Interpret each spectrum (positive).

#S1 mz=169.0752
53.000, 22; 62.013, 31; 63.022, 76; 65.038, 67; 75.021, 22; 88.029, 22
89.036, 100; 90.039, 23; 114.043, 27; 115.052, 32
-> Composition C11H9N2+; not identified further. A better scan would help confirm this. Much of the strong signal is not assigned to this ion. It comes off at 1.1 min.

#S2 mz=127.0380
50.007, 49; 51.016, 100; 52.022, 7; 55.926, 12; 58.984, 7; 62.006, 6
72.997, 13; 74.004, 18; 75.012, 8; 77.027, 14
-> Best ion formula, uncertain: C6H7O3+. Much of the strong signal is not assigned to this ion. It comes off at 1.0 min.

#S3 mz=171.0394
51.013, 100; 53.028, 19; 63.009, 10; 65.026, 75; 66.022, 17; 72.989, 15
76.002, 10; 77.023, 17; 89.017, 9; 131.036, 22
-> Best ion formula, uncertain: C9H8NaO2+. Another ion of the same compound would help confirm this. Much of the strong signal is not assigned to this ion. It comes off at 1.0 min.

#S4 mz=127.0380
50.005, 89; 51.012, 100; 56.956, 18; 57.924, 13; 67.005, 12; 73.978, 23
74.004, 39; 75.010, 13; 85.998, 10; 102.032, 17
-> Best ion formula, uncertain: C6H7O3+. Much of the strong signal is not assigned to this ion. It comes off at 1.0 min.

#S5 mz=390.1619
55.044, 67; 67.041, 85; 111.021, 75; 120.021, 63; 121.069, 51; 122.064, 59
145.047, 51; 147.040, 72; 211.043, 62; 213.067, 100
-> Best ion formula, uncertain: C17H25N3NaO6+. Another ion of the same compound would help confirm this. It comes off at 0.9 min.
Annotated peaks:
  145.047 = C4H10NaO4+

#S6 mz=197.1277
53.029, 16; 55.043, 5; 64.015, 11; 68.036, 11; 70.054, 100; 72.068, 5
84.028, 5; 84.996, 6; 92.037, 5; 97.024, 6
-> Best ion formula, uncertain: C10H17N2O2+. A better scan would help confirm this. It comes off at 1.0 min.
Structure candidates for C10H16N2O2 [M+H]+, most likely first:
  2-(pyrrolidine-1-carbonyl)pyrrolidine-1-carbaldehyde, O=CN1CCCC1C(=O)N1CCCC1, p=0.13
  none of these, p=0.87

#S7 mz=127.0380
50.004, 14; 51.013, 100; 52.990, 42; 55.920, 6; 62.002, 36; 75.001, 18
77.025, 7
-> Best ion formula, uncertain: C6H7O3+. A better scan would help confirm this. Much of the strong signal is not assigned to this ion. It comes off at 0.9 min.

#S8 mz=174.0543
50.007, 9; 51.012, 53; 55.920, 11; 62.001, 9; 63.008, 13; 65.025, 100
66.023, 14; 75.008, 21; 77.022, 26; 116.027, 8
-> Composition C10H8NO2+; not identified further. A better scan would help confirm this. Much of the strong signal is not assigned to this ion. It comes off at 1.0 min.

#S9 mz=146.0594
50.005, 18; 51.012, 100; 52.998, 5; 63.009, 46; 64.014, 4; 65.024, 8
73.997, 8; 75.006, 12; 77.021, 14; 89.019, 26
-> Best ion formula, uncertain: C9H8NO+. It comes off at 1.0 min.

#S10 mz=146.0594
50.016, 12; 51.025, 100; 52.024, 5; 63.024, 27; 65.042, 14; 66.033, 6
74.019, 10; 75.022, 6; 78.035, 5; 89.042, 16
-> Composition C9H8NO+; not identified further. A better scan would help confirm this. Much of the strong signal is not assigned to this ion. It comes off at 1.0 min.

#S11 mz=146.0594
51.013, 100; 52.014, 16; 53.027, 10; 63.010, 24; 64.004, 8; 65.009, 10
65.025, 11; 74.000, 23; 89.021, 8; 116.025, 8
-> Best ion formula, uncertain: C9H8NO+. Much of the strong signal is not assigned to this ion. It comes off at 1.0 min.

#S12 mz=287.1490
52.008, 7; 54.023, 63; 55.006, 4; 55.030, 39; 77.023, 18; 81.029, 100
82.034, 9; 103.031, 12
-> By mass alone: 77.023 C2H5O3+, 55.030 C2H3N2+. Formula: undetermined. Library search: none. It comes off at 0.9 min.

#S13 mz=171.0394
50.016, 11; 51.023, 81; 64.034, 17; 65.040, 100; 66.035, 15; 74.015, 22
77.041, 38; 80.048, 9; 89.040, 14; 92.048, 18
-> By mass alone: 66.035 C4H4N+. Formula: undetermined. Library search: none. It comes off at 1.0 min.

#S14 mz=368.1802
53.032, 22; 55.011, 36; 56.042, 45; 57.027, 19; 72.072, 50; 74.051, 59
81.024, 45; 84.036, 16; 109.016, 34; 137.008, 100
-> Best ion formula, uncertain: C17H26N3O6+. A better scan would help confirm this. Much of the strong signal is not assigned to this ion. It comes off at 1.1 min.

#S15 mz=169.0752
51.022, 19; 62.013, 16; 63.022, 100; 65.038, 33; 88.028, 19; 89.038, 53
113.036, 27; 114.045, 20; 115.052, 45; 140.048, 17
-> Tentatively Norharman, c1ccc2c(c1)[nH]c1cnccc12 (C11H8N2, [M+H]+). It comes off at 1.1 min.
Annotated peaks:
  140.048 = C10H6N+ (CH3N lost)
  89.038 = C7H5+ (C4H4N2 lost)
  65.038 = C5H5+
  63.022 = C5H3+
  51.022 = C4H3+
Structure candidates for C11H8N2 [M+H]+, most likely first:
  Norharman, c1ccc2c(c1)[nH]c1cnccc12, p=0.53
  C1=Cc2c[nH]c3cccc(c23)C=N1, p=0.04
  none of these, p=0.43

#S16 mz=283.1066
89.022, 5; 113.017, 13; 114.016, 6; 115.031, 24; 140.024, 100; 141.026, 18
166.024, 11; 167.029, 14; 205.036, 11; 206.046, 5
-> Composition C16H15N2O3+; not identified further. A better scan would help confirm this. Much of the strong signal is not assigned to this ion. It comes off at 1.1 min.

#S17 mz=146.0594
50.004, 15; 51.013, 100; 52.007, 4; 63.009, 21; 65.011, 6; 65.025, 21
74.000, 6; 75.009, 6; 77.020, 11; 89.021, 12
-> Best ion formula, uncertain: C9H8NO+. Much of the strong signal is not assigned to this ion. It comes off at 1.0 min.

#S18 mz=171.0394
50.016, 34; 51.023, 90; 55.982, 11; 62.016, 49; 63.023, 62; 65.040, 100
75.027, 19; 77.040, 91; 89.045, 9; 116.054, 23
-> Formula: undetermined. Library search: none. It comes off at 1.0 min.

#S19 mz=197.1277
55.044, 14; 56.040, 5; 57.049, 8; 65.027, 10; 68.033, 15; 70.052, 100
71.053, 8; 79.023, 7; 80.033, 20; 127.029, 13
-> Best ion formula, uncertain: C10H17N2O2+. A better scan would help confirm this. It comes off at 1.0 min.

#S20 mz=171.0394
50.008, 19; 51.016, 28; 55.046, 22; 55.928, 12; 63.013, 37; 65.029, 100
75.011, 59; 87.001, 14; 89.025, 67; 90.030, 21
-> Best ion formula, uncertain: C9H8NaO2+. Another ion of the same compound would help confirm this. Much of the strong signal is not assigned to this ion. It comes off at 1.0 min.

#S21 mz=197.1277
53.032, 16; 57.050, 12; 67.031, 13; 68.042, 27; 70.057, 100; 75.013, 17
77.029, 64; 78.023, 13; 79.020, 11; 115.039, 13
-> Best ion formula, uncertain: C10H17N2O2+. A better scan would help confirm this. Much of the strong signal is not assigned to this ion. It comes off at 1.1 min.

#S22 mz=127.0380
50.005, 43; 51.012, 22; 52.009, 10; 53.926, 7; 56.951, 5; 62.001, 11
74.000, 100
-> Best ion formula, uncertain: C6H7O3+. It comes off at 0.9 min.

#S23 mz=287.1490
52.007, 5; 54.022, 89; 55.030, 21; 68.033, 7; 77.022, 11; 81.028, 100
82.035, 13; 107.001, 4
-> By mass alone: 77.022 C2H5O3+, 55.030 C2H3N2+. Formula: undetermined. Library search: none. It comes off at 0.9 min.

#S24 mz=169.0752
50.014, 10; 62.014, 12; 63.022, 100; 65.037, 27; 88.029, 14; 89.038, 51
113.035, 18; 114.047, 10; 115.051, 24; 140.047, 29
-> Tentatively Norharman, c1ccc2c(c1)[nH]c1cnccc12 (C11H8N2, [M+H]+). It comes off at 1.1 min.
Annotated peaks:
  89.038 = C7H5+ (C4H4N2 lost)
  65.037 = C5H5+
  63.022 = C5H3+
Structure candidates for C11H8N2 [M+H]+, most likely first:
  Norharman, c1ccc2c(c1)[nH]c1cnccc12, p=0.53
  C1=Cc2c[nH]c3cccc(c23)C=N1, p=0.04
  none of these, p=0.43

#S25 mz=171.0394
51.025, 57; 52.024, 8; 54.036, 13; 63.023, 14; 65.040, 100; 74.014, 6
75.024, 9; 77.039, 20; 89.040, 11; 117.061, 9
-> Best ion formula, uncertain: C9H8NaO2+. Another ion of the same compound would help confirm this. Much of the strong signal is not assigned to this ion. It comes off at 1.0 min.

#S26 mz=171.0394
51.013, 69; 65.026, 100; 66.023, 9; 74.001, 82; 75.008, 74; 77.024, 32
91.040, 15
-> Best ion formula, uncertain: C9H8NaO2+. Another ion of the same compound would help confirm this. Much of the strong signal is not assigned to this ion. It comes off at 1.0 min.

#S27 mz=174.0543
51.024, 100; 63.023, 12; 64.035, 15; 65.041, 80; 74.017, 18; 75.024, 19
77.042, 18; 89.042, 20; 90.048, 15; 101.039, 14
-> Best ion formula, uncertain: C10H8NO2+. A better scan would help confirm this. Much of the strong signal is not assigned to this ion. It comes off at 1.0 min.

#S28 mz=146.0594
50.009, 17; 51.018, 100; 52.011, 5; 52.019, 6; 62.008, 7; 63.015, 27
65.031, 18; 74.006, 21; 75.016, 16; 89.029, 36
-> Composition C9H8NO+; not identified further. Much of the strong signal is not assigned to this ion. It comes off at 1.0 min.

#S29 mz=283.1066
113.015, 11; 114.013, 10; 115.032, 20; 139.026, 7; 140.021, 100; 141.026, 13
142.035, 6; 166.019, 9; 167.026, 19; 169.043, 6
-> C16H15N2O3+; most likely C16H14N2O3 as [M+H]+. No structure assigned. A better scan would help confirm this. It comes off at 1.0 min.

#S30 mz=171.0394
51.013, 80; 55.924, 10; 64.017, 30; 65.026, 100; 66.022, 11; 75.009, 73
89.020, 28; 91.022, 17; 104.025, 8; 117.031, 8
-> Best ion formula, uncertain: C9H8NaO2+. Another ion of the same compound would help confirm this. Much of the strong signal is not assigned to this ion. It comes off at 1.0 min.

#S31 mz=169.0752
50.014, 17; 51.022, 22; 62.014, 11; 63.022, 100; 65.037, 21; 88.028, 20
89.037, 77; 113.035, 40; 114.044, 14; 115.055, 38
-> Tentatively Norharman, c1ccc2c(c1)[nH]c1cnccc12 (C11H8N2, [M+H]+). It comes off at 1.1 min.
Annotated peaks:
  115.055 = C9H7+ (C2H2N2 lost)
  89.037 = C7H5+ (C4H4N2 lost)
  63.022 = C5H3+
  51.022 = C4H3+
Structure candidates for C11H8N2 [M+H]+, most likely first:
  Norharman, c1ccc2c(c1)[nH]c1cnccc12, p=0.53
  C1=Cc2c[nH]c3cccc(c23)C=N1, p=0.04
  none of these, p=0.43

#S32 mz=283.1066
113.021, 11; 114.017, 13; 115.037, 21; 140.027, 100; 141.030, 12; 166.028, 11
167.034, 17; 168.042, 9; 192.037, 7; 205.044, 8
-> Composition C16H15N2O3+; not identified further. A better scan would help confirm this. Much of the strong signal is not assigned to this ion. It comes off at 1.0 min.

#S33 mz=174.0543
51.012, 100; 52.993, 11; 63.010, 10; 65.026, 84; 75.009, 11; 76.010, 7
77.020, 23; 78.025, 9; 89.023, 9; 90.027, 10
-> C10H8NO2+; most likely C10H7NO2 as [M+H]+. No structure assigned. A better scan would help confirm this. It comes off at 1.0 min.

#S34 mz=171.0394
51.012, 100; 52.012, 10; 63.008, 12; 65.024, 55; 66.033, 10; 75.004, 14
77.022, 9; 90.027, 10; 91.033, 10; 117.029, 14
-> Best ion formula, uncertain: C9H8NaO2+. Another ion of the same compound would help confirm this. Much of the strong signal is not assigned to this ion. It comes off at 1.0 min.

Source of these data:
Organism or sample type: Antarctic bacteria
Acquired on: Agilent QTOF
Sample metadata: medium: YES; treatment: lipopolysaccharide (LPS)
Project: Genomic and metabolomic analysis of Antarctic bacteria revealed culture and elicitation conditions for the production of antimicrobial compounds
